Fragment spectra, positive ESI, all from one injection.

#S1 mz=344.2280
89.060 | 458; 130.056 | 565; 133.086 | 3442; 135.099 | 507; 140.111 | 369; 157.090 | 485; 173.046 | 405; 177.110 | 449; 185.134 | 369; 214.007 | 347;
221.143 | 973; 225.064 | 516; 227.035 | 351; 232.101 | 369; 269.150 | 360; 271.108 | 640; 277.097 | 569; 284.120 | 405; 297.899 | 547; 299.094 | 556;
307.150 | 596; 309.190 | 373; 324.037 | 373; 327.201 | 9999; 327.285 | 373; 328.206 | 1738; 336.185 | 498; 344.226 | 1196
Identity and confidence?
Losses from the precursor: NH3 to 327.201. Likely heptaethylene glycol, OCCOCCOCCOCCOCCOCCOCCO (C14H30O8, [M+NH4]+). Class: Organooxygen compounds. This scan alone may not settle the call. Observed at 142 s.
Chance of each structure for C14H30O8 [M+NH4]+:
  0.88 heptaethylene glycol, OCCOCCOCCOCCOCCOCCOCCO
  0.12 not listed

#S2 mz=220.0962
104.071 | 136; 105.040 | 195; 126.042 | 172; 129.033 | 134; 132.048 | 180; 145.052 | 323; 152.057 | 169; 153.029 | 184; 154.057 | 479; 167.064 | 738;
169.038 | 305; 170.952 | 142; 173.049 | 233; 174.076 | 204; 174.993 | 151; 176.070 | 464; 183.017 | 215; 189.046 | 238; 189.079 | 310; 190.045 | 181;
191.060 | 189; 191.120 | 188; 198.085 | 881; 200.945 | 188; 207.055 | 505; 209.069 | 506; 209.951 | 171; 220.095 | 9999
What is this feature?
Losses from the precursor: C3H9NO2 to 129.033. Ion formula probably C12H14NO3+. This scan alone may not settle the call. Observed at 142 s.

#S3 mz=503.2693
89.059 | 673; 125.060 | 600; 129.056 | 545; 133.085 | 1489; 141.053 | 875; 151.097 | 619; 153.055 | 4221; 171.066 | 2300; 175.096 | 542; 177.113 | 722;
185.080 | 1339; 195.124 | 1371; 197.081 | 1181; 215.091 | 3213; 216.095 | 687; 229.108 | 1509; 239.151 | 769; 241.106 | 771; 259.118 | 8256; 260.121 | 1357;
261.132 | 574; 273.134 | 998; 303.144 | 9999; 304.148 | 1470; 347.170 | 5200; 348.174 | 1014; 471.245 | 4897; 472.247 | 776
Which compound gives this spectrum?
Losses from the precursor: CH4O to 471.245. By mass alone: 89.059 C4H9O2+. Observed at 142 s.

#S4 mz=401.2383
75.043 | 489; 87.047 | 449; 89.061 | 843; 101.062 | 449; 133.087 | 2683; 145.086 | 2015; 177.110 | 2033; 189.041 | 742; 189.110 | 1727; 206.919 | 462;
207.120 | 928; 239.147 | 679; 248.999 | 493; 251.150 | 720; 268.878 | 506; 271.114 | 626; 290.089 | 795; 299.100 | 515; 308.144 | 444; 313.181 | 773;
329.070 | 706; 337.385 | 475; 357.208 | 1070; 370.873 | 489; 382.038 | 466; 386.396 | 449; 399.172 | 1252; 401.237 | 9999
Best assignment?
Main product ions: 357.208 C15H33O9+, 145.086 C7H13O3+, 133.087 C6H13O3+, 89.061 C4H9O2+. C17H37O10+; most likely C17H36O10 as [M+H]+. No structure assigned. Observed at 143 s.

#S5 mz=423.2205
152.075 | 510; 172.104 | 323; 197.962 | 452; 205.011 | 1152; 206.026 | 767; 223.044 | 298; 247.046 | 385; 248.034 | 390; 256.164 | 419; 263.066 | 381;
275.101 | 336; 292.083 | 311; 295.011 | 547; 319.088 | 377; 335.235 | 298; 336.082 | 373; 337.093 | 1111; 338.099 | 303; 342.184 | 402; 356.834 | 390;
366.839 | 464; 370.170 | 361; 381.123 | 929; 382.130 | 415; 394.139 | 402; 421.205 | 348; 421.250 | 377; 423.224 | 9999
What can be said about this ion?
Ion formula probably C17H36NaO10+. Another ion of the same compound would help confirm this. Observed at 145 s.

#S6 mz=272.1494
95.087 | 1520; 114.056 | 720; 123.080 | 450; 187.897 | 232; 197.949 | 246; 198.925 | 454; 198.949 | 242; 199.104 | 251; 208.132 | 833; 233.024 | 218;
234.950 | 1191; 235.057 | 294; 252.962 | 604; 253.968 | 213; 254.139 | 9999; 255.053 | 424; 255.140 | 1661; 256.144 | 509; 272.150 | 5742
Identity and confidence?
Losses from the precursor: H2O to 254.139. Candidate ion formulas, none certain: C13H22NO5+ (score 0.87, explains 42%). The first would be C13H21NO5 as [M+H]+. Under C13H22NO5+: peaks explained: 254.139 C13H20NO4+, 208.132 C12H18NO2+, 114.056 C5H8NO2+, 95.087 C7H11+. Observed at 151 s.

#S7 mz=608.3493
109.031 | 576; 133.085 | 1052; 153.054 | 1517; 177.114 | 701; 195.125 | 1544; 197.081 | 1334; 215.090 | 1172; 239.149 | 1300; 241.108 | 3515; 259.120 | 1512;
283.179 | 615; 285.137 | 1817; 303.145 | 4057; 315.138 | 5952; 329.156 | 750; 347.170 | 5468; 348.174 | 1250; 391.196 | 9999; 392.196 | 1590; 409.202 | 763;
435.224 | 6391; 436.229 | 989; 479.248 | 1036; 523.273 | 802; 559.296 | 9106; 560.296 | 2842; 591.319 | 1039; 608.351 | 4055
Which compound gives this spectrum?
Losses from the precursor: NH3 to 591.319. Observed at 158 s.

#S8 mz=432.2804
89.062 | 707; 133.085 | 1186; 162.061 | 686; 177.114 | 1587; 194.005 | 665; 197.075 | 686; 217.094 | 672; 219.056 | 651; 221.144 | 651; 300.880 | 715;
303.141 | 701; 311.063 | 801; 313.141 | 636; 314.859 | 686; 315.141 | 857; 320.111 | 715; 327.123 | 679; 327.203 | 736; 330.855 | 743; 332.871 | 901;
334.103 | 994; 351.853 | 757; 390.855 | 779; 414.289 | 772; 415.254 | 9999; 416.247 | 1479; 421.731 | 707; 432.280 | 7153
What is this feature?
Losses from the precursor: NH3 to 415.254. Likely Nonaethylene glycol, OCCOCCOCCOCCOCCOCCOCCOCCOCCO (C18H38O10, [M+NH4]+). This scan alone may not settle the call. Observed at 158 s.
Chance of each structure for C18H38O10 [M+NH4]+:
  0.79 Nonaethylene glycol, OCCOCCOCCOCCOCCOCCOCCOCCOCCO
  0.21 not listed

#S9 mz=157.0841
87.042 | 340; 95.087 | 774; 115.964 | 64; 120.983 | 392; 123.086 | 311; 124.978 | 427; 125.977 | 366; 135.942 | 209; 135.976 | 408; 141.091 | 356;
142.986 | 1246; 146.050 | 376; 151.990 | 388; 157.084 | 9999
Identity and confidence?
Ion formula probably C6H14NaO3+. This scan alone may not settle the call. Observed at 159 s.

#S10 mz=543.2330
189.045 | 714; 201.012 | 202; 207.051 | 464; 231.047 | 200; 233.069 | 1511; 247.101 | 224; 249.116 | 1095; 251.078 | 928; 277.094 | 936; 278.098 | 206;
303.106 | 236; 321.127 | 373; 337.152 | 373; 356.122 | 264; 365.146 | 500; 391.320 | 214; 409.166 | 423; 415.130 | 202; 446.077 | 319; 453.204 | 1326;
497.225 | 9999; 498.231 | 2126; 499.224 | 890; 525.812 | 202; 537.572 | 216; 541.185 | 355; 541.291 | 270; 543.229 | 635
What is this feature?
Losses from the precursor: CH2O2 to 497.225. Candidate ion formulas, none certain: C28H35N2O9+ (score 0.35, explains 91%). Observed at 163 s.

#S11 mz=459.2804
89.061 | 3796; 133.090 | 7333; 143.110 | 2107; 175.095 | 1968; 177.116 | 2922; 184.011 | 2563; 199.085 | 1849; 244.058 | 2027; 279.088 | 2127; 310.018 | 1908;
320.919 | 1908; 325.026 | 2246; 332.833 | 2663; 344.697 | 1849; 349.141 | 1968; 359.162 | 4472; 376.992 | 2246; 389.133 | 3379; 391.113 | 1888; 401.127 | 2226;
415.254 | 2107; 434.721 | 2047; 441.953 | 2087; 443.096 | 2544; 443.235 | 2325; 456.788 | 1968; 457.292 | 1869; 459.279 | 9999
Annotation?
The ion is C20H43O11+. This scan alone may not settle the call. Some main peaks are unassigned, so the spectrum may be mixed. Observed at 164 s.

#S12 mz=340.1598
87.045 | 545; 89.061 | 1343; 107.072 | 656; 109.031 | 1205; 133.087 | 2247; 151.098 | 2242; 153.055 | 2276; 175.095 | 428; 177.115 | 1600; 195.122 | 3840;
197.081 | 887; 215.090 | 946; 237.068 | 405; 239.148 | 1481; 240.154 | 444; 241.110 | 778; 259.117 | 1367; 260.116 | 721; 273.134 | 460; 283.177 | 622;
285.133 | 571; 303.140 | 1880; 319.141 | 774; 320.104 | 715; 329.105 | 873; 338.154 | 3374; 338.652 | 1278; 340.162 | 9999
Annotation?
By mass alone: 89.061 C4H9O2+, 87.045 C4H7O2+. Possible markers: 89.061 (polyethylene glycol unit). Observed at 164 s.

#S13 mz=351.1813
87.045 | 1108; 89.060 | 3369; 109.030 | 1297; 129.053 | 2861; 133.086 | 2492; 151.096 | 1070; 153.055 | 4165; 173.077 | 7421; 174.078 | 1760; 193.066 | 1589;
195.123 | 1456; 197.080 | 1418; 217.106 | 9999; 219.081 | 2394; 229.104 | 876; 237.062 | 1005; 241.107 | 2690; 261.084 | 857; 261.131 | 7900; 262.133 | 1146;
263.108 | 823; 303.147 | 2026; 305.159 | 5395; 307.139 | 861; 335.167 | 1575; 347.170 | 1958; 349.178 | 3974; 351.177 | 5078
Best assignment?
By mass alone: 89.060 C4H9O2+, 87.045 C4H7O2+. Possible markers: 89.060 (polyethylene glycol unit). Observed at 167 s.

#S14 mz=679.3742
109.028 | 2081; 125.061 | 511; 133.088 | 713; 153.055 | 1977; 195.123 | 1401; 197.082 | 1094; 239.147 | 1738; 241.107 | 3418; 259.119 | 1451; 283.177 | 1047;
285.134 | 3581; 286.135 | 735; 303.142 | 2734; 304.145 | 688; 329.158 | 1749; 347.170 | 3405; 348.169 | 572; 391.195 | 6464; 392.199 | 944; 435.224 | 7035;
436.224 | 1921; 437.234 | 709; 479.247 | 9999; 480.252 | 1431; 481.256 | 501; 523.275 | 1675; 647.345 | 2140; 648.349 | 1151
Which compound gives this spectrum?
Losses from the precursor: CH4O to 647.345. Candidate ion formulas, none certain: C36H55O12+ (score 0.10, explains 96%). Observed at 168 s.

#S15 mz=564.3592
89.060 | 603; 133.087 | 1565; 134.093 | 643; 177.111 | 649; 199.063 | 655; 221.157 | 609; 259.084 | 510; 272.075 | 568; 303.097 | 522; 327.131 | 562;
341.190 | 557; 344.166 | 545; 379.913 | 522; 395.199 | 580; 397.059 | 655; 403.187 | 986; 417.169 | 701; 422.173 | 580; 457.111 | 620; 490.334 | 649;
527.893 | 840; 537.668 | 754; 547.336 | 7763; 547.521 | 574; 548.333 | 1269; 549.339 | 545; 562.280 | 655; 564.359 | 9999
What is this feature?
Losses from the precursor: NH3 to 547.336. dodecaethylene glycol, OCCOCCOCCOCCOCCOCCOCCOCCOCCOCCOCCOCCO; C24H50O13, [M+NH4]+. No standard was run. Class: Organooxygen compounds. This scan alone may not settle the call. Observed at 174 s.
Chance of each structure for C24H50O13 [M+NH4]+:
  0.91 dodecaethylene glycol, OCCOCCOCCOCCOCCOCCOCCOCCOCCOCCOCCOCCO
  0.09 not listed

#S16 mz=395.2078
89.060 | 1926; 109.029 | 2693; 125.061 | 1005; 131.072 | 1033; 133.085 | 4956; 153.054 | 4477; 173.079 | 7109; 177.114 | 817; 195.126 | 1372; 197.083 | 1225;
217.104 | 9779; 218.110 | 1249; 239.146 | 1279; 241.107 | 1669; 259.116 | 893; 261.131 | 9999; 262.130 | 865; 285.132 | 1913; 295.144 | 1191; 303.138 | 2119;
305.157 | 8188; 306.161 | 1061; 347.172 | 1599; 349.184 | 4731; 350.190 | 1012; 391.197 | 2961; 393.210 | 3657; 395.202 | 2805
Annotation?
By mass alone: 89.060 C4H9O2+. Possible markers: 89.060 (polyethylene glycol unit). Observed at 175 s.

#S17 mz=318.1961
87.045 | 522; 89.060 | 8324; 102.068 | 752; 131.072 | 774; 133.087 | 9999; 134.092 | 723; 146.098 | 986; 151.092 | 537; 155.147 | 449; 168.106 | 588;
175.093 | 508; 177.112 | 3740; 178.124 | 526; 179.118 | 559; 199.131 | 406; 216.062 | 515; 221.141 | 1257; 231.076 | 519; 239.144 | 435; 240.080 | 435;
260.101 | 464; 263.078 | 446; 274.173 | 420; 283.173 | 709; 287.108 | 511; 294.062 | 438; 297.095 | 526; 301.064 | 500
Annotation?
By mass alone: 89.060 C4H9O2+, 87.045 C4H7O2+. Possible markers: 89.060 (polyethylene glycol unit). Observed at 181 s.

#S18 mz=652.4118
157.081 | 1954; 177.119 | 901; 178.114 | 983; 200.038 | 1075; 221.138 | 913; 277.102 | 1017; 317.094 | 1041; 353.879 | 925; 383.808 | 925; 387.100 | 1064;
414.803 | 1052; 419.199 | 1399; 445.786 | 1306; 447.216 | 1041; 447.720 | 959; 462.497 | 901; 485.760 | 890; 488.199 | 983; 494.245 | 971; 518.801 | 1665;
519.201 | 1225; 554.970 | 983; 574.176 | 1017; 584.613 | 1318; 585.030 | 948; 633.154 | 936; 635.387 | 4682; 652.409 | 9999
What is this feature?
Losses from the precursor: NH3 to 635.387. Ion formula probably C28H62NO15+. This scan alone may not settle the call. Observed at 183 s.

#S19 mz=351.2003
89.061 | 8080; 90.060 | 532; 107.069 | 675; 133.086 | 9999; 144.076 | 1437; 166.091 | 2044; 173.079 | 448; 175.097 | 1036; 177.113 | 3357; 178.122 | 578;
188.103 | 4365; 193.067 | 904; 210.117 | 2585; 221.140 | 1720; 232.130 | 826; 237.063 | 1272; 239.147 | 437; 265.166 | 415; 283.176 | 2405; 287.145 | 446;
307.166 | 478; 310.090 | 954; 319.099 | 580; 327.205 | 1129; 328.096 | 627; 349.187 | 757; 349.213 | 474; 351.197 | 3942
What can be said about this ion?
By mass alone: 107.069 C4H11O3+, 89.061 C4H9O2+. Possible markers: 89.061 (polyethylene glycol unit). Candidate ion formulas, none certain: C16H31O8+ (score 0.41, explains 71%). Observed at 185 s.

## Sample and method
Sample origin: Homo sapiens
Acquired on: maXis
Extract: ethanol-water 1:1
Method: C18 reverse phase, ESI positive, maXis
Clinical group: healthy
Material: facial skin swab
Study: Shiseido skin samples
Keywords: skin, beauty products
